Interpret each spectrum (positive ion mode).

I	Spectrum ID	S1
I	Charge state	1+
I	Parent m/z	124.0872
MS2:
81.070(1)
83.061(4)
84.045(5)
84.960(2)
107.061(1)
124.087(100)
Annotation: Best ion formula, uncertain: C6H10N3+. Elutes at 6.1 min.

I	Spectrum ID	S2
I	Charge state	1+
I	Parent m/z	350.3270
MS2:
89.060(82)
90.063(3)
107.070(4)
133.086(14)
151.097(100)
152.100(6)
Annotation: [M+NH4]+ of C19H40O4; a weak lead is 2-[2-(2-tridecoxyethoxy)ethoxy]ethanol, CCCCCCCCCCCCCOCCOCCOCCO or something close to it. Class: Organooxygen compounds. Elutes at 6.2 min.
Candidates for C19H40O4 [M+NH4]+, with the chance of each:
  2-[2-(2-tridecoxyethoxy)ethoxy]ethanol, CCCCCCCCCCCCCOCCOCCOCCO 0.50
  2-[2-(2-tridecan-2-yloxyethoxy)ethoxy]ethanol, CCCCCCCCCCCC(C)OCCOCCOCCO 0.09
  none of these 0.41
Peak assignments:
  107.070 C4H11O3+
  151.097 C6H15O4+

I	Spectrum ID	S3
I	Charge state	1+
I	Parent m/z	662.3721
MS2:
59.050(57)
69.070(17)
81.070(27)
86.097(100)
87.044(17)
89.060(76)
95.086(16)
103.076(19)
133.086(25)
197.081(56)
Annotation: Best ion formula, uncertain: C36H56NO8S+. This scan alone may not settle the call. Elutes at 6.1 min.
Peak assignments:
  59.050 C3H7O+
  69.070 C5H9+
  81.070 C6H9+
  86.097 C5H12N+
  87.044 C4H7O2+
  95.086 C7H11+
  103.076 C5H11O2+
  197.081 C10H13O4+

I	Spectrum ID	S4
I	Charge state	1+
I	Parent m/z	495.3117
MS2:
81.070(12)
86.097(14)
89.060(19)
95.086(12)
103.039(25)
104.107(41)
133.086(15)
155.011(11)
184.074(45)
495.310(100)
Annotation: Fragments with one fitting formula: 133.086 C6H13O3+, 104.107 C5H14NO+, 103.039 C4H7O3+, 95.086 C7H11+, 89.060 C4H9O2+, 86.097 C5H12N+, 81.070 C6H9+. Commonly read as 133.086 (polyethylene glycol unit), 104.107 (choline), 89.060 (polyethylene glycol unit), though other structures fit. Elutes at 6.1 min.

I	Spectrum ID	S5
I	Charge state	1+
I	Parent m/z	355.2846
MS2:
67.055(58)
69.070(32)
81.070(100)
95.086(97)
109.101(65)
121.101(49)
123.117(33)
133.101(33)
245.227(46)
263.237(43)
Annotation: Ion C21H39O4+, likely [M+H]+ of C21H38O4; structure open. Elutes at 6.0 min.
Peak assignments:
  67.055 C5H7+
  69.070 C5H9+
  81.070 C6H9+
  95.086 C7H11+
  109.101 C8H13+
  123.117 C9H15+
  133.101 C10H13+
  245.227 C18H29+
  263.237 C18H31O+ loss of C3H8O3

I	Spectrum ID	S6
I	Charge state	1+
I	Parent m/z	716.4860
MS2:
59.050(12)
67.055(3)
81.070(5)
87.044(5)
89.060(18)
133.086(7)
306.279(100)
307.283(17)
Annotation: Fragments with one fitting formula: 133.086 C6H13O3+, 89.060 C4H9O2+, 59.050 C3H7O+. Commonly read as 89.060 (polyethylene glycol unit), though other structures fit. Elutes at 6.0 min.

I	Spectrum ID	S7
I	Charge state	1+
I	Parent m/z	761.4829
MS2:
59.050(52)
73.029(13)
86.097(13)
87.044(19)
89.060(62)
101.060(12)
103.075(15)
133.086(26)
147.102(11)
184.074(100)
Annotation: Fragments with one fitting formula: 147.102 C7H15O3+, 133.086 C6H13O3+, 103.075 C5H11O2+, 101.060 C5H9O2+, 89.060 C4H9O2+, 87.044 C4H7O2+, 86.097 C5H12N+, 73.029 C3H5O2+, 59.050 C3H7O+. Commonly read as 133.086 (polyethylene glycol unit), 89.060 (polyethylene glycol unit), though other structures fit. Elutes at 6.2 min.

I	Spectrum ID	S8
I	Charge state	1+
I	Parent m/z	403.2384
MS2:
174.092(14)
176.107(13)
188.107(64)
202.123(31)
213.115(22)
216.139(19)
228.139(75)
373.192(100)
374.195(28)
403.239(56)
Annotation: Ranked ion formulas (unconfirmed): C26H31N2O2+, score 0.80. Top candidate: [M+H]+ of C26H30N2O2. Under C26H31N2O2+: peaks explained: 373.192 C24H25N2O2+, 228.139 C15H18NO+, 216.139 C14H18NO+, 202.123 C13H16NO+, 188.107 C12H14NO+, 176.107 C11H14NO+, 174.092 C11H12NO+. Elutes at 6.1 min.

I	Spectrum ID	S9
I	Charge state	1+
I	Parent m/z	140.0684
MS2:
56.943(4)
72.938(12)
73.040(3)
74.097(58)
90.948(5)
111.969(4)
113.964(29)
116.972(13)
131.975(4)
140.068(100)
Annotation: Fragments with one fitting formula: 73.040 C2H5N2O+. Elutes at 6.0 min.

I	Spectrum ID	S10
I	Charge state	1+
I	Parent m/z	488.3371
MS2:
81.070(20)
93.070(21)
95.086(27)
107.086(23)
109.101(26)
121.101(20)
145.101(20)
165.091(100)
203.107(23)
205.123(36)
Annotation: Ranked ion formulas (unconfirmed): C29H46NO5+, score 0.89. Under C29H46NO5+: fragment formulas: 205.123 C13H17O2+, 203.107 C13H15O2+, 165.091 C10H13O2+, 145.101 C11H13+, 109.101 C8H13+, 107.086 C8H11+, 95.086 C7H11+, 93.070 C7H9+, 81.070 C6H9+. Elutes at 6.1 min.

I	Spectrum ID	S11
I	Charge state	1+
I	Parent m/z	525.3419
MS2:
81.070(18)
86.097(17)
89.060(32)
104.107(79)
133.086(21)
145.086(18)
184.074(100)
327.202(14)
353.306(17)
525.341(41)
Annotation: Fragments with one fitting formula: 145.086 C7H13O3+, 133.086 C6H13O3+, 104.107 C5H14NO+, 89.060 C4H9O2+, 86.097 C5H12N+, 81.070 C6H9+. Commonly read as 133.086 (polyethylene glycol unit), 104.107 (choline), 89.060 (polyethylene glycol unit), though other structures fit. Elutes at 6.0 min.

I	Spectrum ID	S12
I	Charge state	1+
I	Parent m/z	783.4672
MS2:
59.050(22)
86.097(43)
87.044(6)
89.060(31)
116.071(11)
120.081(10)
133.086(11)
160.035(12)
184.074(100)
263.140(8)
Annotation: Fragments with one fitting formula: 133.086 C6H13O3+, 120.081 C8H10N+, 116.071 C5H10NO2+, 89.060 C4H9O2+, 87.044 C4H7O2+, 86.097 C5H12N+, 59.050 C3H7O+. Commonly read as 89.060 (polyethylene glycol unit), though other structures fit. Elutes at 6.2 min.

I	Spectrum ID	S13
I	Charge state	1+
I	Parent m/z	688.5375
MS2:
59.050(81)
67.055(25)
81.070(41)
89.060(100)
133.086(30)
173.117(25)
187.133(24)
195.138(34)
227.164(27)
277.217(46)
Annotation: Best ion formula, uncertain: C38H74NO9+. The call may need more than this one scan. Elutes at 6.1 min.
Peak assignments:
  59.050 C3H7O+
  67.055 C5H7+
  81.070 C6H9+
  173.117 C9H17O3+
  187.133 C10H19O3+
  195.138 C12H19O2+
  227.164 C13H23O3+
  277.217 C18H29O2+

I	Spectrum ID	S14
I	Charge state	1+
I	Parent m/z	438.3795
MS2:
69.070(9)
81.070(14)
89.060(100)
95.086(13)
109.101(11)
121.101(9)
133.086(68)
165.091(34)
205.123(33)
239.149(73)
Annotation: Best ion formula, uncertain: C23H52NO6+. Elutes at 6.2 min.
Candidates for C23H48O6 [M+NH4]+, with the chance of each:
  CCCCCCCCCCCC(C)OCCOCCOCCOCCOCCO (in silico) 0.08
  2-[2-[2-[2-(2-tridecoxyethoxy)ethoxy]ethoxy]ethoxy]ethanol, CCCCCCCCCCCCCOCCOCCOCCOCCOCCO 0.05
  none of these 0.87
Peak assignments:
  69.070 C5H9+
  81.070 C6H9+
  95.086 C7H11+
  109.101 C8H13+
  165.091 C10H13O2+
  239.149 C10H23O6+

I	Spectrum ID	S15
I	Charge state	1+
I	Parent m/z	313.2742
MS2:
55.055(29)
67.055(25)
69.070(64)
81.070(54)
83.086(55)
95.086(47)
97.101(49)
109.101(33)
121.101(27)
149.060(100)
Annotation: Ion formula C19H37O3+; adduct and structure open. Class: Fatty Acyls. Possibly formed in the source. Elutes at 6.2 min.
Peak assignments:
  55.055 C4H7+
  67.055 C5H7+
  69.070 C5H9+
  81.070 C6H9+
  83.086 C6H11+
  95.086 C7H11+
  97.101 C7H13+
  109.101 C8H13+

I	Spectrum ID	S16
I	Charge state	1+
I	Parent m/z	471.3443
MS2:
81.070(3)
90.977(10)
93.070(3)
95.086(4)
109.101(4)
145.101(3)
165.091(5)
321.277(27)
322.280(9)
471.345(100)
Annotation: Best ion formula, uncertain: C28H48NaO4+. This scan alone may not settle the call. Elutes at 6.2 min.
Peak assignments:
  81.070 C6H9+
  93.070 C7H9+
  95.086 C7H11+
  109.101 C8H13+
  145.101 C11H13+
  165.091 C10H13O2+
  321.277 C19H38NaO2+
  471.345 C28H48NaO4+ precursor

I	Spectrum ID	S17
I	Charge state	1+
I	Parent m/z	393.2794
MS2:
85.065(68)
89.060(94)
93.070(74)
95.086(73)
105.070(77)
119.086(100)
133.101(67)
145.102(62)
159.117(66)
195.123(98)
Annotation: Best ion formula, uncertain: C27H37O2+. This scan alone may not settle the call. Elutes at 6.1 min.
Candidates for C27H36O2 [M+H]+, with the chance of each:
  3-hydroxy-10'-apo-alpha-carotenal, CC(C=CC=O)=CC=CC=C(C)C=CC=C(C)C=CC1C(C)=CC(O)CC1(C)C 0.30
  none of these 0.70
Peak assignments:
  85.065 C5H9O+
  93.070 C7H9+
  95.086 C7H11+
  105.070 C8H9+
  119.086 C9H11+
  133.101 C10H13+
  145.102 C11H13+
  159.117 C12H15+

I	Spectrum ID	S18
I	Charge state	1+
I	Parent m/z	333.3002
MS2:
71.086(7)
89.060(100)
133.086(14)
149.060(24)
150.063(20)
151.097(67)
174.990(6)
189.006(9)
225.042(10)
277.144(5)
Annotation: [M+H]+ of C19H40O4; a weak lead is 2-[2-(2-tridecoxyethoxy)ethoxy]ethanol, CCCCCCCCCCCCCOCCOCCOCCO or something close to it. Class: Organooxygen compounds. Elutes at 6.2 min.
Candidates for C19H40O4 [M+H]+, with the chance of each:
  2-[2-(2-tridecoxyethoxy)ethoxy]ethanol, CCCCCCCCCCCCCOCCOCCOCCO 0.64
  none of these 0.36
Peak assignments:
  71.086 C5H11+
  151.097 C6H15O4+

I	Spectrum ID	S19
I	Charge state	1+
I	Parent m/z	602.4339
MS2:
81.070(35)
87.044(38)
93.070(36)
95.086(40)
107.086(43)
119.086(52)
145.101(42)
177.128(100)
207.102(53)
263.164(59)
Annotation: Fragments with one fitting formula: 145.101 C11H13+, 119.086 C9H11+, 107.086 C8H11+, 95.086 C7H11+, 93.070 C7H9+, 87.044 C4H7O2+, 81.070 C6H9+. Ranked ion formulas (unconfirmed): C36H61NO4P+, score 0.30. Elutes at 6.2 min.

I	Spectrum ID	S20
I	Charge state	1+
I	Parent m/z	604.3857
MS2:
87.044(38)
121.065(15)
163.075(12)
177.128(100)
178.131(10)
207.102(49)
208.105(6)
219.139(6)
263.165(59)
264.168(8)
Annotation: [M+NH4]+ of C34H50O8, probably Cc1cc(CCC(=O)OCCOCCOCCOC(=O)CCc2cc(C)c(O)c(C(C)(C)C)c2)cc(C(C)(C)C)c1O. Class: Benzene and substituted derivatives. Elutes at 6.0 min.
Candidates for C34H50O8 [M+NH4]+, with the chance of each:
  Cc1cc(CCC(=O)OCCOCCOCCOC(=O)CCc2cc(C)c(O)c(C(C)(C)C)c2)cc(C(C)(C)C)c1O 0.84
  none of these 0.16
Peak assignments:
  87.044 C4H7O2+
  121.065 C8H9O+
  163.075 C10H11O2+
  177.128 C12H17O+
  207.102 C12H15O3+
  219.139 C14H19O2+
  263.165 C16H23O3+

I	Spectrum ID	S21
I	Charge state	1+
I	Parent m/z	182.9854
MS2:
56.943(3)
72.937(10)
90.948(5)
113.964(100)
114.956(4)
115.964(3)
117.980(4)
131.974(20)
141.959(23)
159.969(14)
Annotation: Reads as inorganic or metal-containing ion. Elutes at 6.0 min.

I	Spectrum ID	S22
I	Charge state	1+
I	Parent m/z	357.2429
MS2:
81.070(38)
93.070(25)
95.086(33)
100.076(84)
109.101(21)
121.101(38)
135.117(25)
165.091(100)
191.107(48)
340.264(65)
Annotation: Best ion formula, uncertain: C23H33O3+. Elutes at 6.1 min.
Peak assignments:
  81.070 C6H9+
  93.070 C7H9+
  95.086 C7H11+
  109.101 C8H13+
  135.117 C10H15+
  165.091 C10H13O2+
  191.107 C12H15O2+

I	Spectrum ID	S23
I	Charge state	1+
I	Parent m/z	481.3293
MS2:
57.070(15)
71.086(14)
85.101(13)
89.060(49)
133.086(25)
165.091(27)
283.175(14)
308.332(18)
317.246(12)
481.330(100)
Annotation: Fragments with one fitting formula: 133.086 C6H13O3+, 89.060 C4H9O2+, 85.101 C6H13+, 71.086 C5H11+, 57.070 C4H9+. Commonly read as 133.086 (polyethylene glycol unit), 89.060 (polyethylene glycol unit), though other structures fit. Elutes at 6.0 min.

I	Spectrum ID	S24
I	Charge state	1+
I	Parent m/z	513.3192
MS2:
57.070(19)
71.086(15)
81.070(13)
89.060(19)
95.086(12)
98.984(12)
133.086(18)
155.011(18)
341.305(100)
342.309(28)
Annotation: Tentatively the lipid LPG 18:0 (C24H49O9P, [M+H]+). Elutes at 6.0 min.
Peak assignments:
  57.070 C4H9+
  71.086 C5H11+
  81.070 C6H9+
  89.060 C4H9O2+
  95.086 C7H11+
  98.984 H4O4P+
  133.086 C6H13O3+
  155.011 C3H8O5P+
  341.305 C21H41O3+

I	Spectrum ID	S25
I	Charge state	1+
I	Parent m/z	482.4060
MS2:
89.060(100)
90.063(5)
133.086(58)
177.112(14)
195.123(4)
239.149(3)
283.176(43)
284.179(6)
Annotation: Ion C25H56NO7+, likely [M+NH4]+ of C25H52O7; structure open. Class: Organooxygen compounds. Elutes at 6.1 min.
Candidates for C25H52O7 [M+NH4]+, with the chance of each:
  CCCCCCCCCCCCCOCCOCCOCCOCCOCCOCCO 0.27
  CCCCCCCCCCCC(C)OCCOCCOCCOCCOCCOCCO (in silico) 0.08
  none of these 0.65
Peak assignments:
  283.176 C12H27O7+

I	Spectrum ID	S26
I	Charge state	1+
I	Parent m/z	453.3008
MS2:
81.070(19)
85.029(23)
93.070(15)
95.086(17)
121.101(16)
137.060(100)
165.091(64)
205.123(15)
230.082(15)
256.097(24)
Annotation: Best ion formula, uncertain: C29H41O4+. Elutes at 6.0 min.
Candidates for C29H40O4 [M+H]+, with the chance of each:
  dihydrocelastrol, Cc1c(O)c(O)cc2c1CC=C1C2(C)CCC2(C)C3CC(C)(C(=O)O)CCC3(C)CCC12C 0.48
  none of these 0.52
Peak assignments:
  81.070 C6H9+
  85.029 C4H5O2+
  93.070 C7H9+
  95.086 C7H11+
  137.060 C8H9O2+
  165.091 C10H13O2+
  205.123 C13H17O2+

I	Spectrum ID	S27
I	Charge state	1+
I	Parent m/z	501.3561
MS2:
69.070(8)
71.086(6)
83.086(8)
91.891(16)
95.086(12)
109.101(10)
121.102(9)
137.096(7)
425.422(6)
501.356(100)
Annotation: Ion C29H50NaO5+, likely [M+Na]+ of C29H50O5; structure open. Class: Prenol lipids. Another ion of the same compound would help confirm this. Elutes at 6.0 min.
Peak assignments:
  69.070 C5H9+
  71.086 C5H11+
  83.086 C6H11+
  95.086 C7H11+
  109.101 C8H13+
  137.096 C9H13O+
  501.356 C29H50NaO5+ precursor

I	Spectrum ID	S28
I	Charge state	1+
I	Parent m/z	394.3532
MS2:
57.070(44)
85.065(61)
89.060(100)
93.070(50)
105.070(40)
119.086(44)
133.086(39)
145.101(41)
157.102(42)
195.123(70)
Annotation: Ion C21H48NO5+, likely [M+NH4]+ of C21H44O5; structure open. Class: Organooxygen compounds. This scan alone may not settle the call. Elutes at 6.0 min.
Candidates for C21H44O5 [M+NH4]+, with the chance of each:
  2-[2-[2-(2-tridecoxyethoxy)ethoxy]ethoxy]ethanol, CCCCCCCCCCCCCOCCOCCOCCOCCO 0.12
  2-[2-[2-(2-tridecan-7-yloxyethoxy)ethoxy]ethoxy]ethanol, CCCCCCC(CCCCCC)OCCOCCOCCOCCO 0.06
  CCCCCCCCCCCC(C)OCCOCCOCCOCCO (in silico) 0.04
  none of these 0.78
Peak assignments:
  57.070 C4H9+
  85.065 C5H9O+
  93.070 C7H9+
  105.070 C8H9+
  119.086 C9H11+
  145.101 C11H13+
  195.123 C8H19O5+

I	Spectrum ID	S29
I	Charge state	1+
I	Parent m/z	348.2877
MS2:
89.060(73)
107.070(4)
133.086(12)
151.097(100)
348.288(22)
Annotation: Fragments with one fitting formula: 151.097 C6H15O4+, 133.086 C6H13O3+, 89.060 C4H9O2+. Commonly read as 89.060 (polyethylene glycol unit), though other structures fit. Elutes at 6.2 min.

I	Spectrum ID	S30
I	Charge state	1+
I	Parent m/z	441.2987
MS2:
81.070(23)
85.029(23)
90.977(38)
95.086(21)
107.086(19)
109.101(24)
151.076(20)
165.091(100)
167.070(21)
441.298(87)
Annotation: Best ion formula, uncertain: C26H42NaO4+. Elutes at 6.0 min.
Candidates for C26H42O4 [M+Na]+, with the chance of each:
  11'-Carboxy-alpha-chromanol, Cc1c(C)c2c(c(C)c1O)CCC(C)(CCCC(C)CCCC(C)CCC(=O)O)O2 0.29
  Cc1c(C)c2c(c(C)c1OCOCO)CCC(C)(C=CCC(C)CCCC(C)C)O2 0.11
  none of these 0.60
Peak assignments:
  81.070 C6H9+
  85.029 C4H5O2+
  95.086 C7H11+
  107.086 C8H11+
  109.101 C8H13+
  151.076 C9H11O2+
  165.091 C10H13O2+
  167.070 C9H11O3+
  441.298 C26H42NaO4+ precursor

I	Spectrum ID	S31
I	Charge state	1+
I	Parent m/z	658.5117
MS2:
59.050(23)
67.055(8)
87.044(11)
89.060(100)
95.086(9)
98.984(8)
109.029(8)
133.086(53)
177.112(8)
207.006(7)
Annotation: Best ion formula, uncertain: C33H72NO11+. Elutes at 6.0 min.
Candidates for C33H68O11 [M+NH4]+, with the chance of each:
  C13-Alcohol-10-ethoxylate, CCCCCCCCCCCCCOCCOCCOCCOCCOCCOCCOCCOCCOCCOCCO 0.19
  none of these 0.81
Peak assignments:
  59.050 C3H7O+
  67.055 C5H7+
  87.044 C4H7O2+
  89.060 C4H9O2+
  95.086 C7H11+
  109.029 C6H5O2+
  133.086 C6H13O3+
  177.112 C8H17O4+

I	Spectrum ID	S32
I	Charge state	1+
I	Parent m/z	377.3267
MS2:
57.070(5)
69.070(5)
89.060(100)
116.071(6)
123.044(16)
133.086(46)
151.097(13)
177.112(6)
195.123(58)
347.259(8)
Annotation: [M+H]+ of C21H44O5; a weak lead is 2-[2-[2-(2-tridecoxyethoxy)ethoxy]ethoxy]ethanol, CCCCCCCCCCCCCOCCOCCOCCOCCO or something close to it. Class: Organooxygen compounds. Elutes at 6.2 min.
Candidates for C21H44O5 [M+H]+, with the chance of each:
  2-[2-[2-(2-tridecoxyethoxy)ethoxy]ethoxy]ethanol, CCCCCCCCCCCCCOCCOCCOCCOCCO 0.59
  none of these 0.41
Peak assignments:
  57.070 C4H9+
  69.070 C5H9+
  151.097 C6H15O4+
  195.123 C8H19O5+

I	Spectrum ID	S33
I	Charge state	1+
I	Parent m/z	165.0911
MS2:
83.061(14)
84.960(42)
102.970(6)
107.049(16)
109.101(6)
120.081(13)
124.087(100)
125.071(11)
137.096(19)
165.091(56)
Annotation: Mass differences fit CO to 137.096. Fragments with one fitting formula: 137.096 C9H13O+, 125.071 C6H9N2O+, 124.087 C6H10N3+, 120.081 C8H10N+, 109.101 C8H13+, 107.049 C7H7O+. Elutes at 6.1 min.

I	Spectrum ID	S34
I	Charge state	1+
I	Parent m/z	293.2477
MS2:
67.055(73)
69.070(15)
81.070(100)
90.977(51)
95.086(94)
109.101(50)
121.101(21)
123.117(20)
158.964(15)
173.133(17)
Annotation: Tentatively the lipid FA 18:3 methyl ester (C19H32O2, [M+H]+). Elutes at 6.1 min.
Peak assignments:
  67.055 C5H7+
  69.070 C5H9+
  81.070 C6H9+
  95.086 C7H11+
  109.101 C8H13+
  123.117 C9H15+

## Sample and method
Organism or sample type: Mus musculus
Acquired on: Q Exactive
Preparation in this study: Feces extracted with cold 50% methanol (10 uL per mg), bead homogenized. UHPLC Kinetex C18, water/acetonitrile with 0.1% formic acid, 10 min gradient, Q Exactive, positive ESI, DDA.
Method: C18 positive mode DDA Q Exactive
Material: feces
Data set: Maternal Infant Mouse Antibiotics
